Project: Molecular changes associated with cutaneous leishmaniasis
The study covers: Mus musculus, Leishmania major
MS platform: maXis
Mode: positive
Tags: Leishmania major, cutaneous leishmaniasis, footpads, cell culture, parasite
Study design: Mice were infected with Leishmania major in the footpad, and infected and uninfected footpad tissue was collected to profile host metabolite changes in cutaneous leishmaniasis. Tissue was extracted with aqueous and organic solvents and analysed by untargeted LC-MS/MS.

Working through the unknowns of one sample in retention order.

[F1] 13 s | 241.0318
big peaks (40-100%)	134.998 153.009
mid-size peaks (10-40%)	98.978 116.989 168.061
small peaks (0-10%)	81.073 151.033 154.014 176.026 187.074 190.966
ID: Candidate ion formulas, none certain: C9H10ClN4S+, score 0.33.

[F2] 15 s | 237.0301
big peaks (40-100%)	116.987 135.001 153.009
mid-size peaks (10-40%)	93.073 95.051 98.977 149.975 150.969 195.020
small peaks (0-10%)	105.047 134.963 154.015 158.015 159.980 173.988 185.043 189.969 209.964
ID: Neutral losses: C2H2O to 195.020.

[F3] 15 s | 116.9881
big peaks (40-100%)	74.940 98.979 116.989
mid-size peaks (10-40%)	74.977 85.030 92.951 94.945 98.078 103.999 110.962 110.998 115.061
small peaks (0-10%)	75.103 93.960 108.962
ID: Neutral losses: H2O to 98.979, C2H2O to 74.977, C3H6 to 74.940.

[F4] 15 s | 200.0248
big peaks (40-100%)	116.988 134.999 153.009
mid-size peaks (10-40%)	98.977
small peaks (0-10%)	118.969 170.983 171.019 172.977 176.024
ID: Reads as calcium adduct ion (CaC6H10NO4+). Confidence 0.93.

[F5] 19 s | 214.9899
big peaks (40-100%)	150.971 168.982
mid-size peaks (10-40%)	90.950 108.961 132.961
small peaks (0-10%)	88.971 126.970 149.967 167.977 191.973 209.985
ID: Reads as inorganic or metal-containing ion. Confidence 0.80.

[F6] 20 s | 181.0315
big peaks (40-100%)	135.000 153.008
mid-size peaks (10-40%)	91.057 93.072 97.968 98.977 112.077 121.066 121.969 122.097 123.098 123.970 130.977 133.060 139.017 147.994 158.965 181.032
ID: No annotation.

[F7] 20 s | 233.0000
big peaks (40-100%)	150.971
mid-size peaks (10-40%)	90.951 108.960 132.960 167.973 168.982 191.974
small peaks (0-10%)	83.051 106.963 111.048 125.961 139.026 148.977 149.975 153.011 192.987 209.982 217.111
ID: Reads as inorganic or metal-containing ion. Confidence 0.80.

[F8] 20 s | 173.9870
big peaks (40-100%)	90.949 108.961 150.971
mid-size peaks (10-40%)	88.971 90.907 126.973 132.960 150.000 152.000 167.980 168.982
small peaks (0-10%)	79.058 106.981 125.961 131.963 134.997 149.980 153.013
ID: Reads as inorganic or metal-containing ion. Confidence 0.80.
